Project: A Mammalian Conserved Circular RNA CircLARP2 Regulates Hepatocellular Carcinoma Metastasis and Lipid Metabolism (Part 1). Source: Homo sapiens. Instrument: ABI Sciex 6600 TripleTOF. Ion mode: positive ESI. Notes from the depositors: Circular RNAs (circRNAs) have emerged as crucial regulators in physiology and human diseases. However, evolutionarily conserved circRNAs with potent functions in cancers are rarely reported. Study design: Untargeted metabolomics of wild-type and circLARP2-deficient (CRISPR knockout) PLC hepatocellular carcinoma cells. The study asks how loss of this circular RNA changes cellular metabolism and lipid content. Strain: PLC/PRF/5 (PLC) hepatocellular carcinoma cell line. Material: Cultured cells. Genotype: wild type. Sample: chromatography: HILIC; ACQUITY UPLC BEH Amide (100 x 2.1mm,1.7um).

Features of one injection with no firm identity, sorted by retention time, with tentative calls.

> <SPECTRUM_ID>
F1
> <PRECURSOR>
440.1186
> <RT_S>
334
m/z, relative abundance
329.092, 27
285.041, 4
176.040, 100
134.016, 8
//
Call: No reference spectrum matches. Ranked ion formulas (unconfirmed): C23H23ClN3O2S+ (score 0.19, explains 100%).

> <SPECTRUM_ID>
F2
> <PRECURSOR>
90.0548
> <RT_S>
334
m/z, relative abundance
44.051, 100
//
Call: The ion is C3H8NO2+. This scan alone may not settle the call.

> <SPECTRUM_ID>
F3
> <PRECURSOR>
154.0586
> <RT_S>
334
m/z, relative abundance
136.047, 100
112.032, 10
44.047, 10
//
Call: Ion formula probably C4H9N3NaO2+.
Peak assignments: 136.047 C4H7N3NaO+ loss of H2O
Candidates for C4H9N3O2 [M+Na]+, with the chance of each: Creatine, CN(CC(=O)O)C(=N)N 48%; other 52%

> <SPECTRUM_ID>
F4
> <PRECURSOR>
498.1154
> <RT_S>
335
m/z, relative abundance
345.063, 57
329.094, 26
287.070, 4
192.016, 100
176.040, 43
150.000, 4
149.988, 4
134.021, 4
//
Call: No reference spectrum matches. Ranked ion formulas (unconfirmed): C20H24N3O10S+ (score 0.13, explains 100%).

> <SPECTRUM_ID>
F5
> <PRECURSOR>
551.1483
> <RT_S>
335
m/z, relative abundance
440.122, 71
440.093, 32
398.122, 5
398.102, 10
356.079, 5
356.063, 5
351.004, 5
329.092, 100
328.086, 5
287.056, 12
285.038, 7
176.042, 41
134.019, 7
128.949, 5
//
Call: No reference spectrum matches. Ranked ion formulas (unconfirmed): C24H27N2O13+ (score 0.10, explains 89%).

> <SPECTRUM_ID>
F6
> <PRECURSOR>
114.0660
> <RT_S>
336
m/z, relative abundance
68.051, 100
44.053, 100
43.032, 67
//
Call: The ion is C4H8N3O+. This scan alone may not settle the call. Much of the strong signal is not assigned to this ion.

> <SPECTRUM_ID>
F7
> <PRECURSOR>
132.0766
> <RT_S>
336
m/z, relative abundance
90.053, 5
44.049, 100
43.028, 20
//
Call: Likely Creatine, CN(CC(=O)O)C(=N)N or a close isomer (C4H9N3O2, [M+H]+). Likely class: Carboxylic acids and derivatives.
Peak assignments: 44.049 C2H6N+ loss of C2H4N2O2
Candidates for C4H9N3O2 [M+H]+, with the chance of each: Creatine, CN(CC(=O)O)C(=N)N 48%; other 52%

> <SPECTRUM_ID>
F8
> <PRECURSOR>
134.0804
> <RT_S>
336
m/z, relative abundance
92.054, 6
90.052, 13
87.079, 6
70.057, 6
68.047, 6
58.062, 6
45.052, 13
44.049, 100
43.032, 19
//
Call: Ion C5H12NO3+, likely [M+H]+ of C5H11NO3; structure open.
Peak assignments: 44.049 C2H6N+ loss of C3H6O3

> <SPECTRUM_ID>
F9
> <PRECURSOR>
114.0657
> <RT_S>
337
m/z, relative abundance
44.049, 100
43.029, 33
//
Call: Likely Creatinine, CN1CC(=O)NC1=N or a close isomer (C4H7N3O, [M+H]+).
Peak assignments: 44.049 C2H6N+ loss of C2H2N2O
Candidates for C4H7N3O [M+H]+, with the chance of each: Creatinine, CN1CC(=O)NC1=N 35%; other 65%

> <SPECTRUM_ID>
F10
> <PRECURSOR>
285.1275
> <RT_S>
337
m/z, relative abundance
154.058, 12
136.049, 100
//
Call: Ion formula probably C8H18N6NaO4+.
Candidates for C4H9N3O2 [2M+Na]+, with the chance of each: 3-Guanidinopropionic acid, NC(N)=NCCC(=O)O 23%; other 77%

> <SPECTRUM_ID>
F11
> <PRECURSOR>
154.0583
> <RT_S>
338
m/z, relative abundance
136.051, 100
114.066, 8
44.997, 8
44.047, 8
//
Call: The ion is C4H9N3NaO2+. Another ion of the same compound would help confirm this.

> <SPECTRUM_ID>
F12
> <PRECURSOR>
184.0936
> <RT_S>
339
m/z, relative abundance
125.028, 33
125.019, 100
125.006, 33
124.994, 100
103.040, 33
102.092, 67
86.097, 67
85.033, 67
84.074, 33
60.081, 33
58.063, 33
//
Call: The ion is C7H15NNaO3+. Another ion of the same compound would help confirm this. Much of the strong signal is not assigned to this ion.

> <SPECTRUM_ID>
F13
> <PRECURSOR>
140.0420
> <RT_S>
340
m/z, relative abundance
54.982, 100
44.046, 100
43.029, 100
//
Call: The ion is C3H7N3NaO2+. Another ion of the same compound would help confirm this. Much of the strong signal is not assigned to this ion.

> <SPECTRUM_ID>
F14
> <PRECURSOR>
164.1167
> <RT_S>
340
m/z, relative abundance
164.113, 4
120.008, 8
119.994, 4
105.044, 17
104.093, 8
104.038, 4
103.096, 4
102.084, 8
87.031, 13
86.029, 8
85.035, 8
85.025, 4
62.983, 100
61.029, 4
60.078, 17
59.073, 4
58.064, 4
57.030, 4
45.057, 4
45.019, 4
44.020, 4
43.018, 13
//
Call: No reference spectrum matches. No formula scored well. The spectrum may be mixed.

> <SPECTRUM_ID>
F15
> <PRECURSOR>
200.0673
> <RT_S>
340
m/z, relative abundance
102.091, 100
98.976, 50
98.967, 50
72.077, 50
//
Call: The ion is C7H15KNO3+. Another ion of the same compound would help confirm this. Much of the strong signal is not assigned to this ion.

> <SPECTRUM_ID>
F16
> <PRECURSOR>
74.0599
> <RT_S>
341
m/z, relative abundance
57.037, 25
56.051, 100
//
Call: Ion C3H8NO+, likely [M+H]+ of C3H7NO; structure open.
Peak assignments: 56.051 C3H6N+ loss of H2O
Candidates for C3H7NO [M+H]+, with the chance of each: Aminoacetone, CC(=O)CN 32%; other 68%
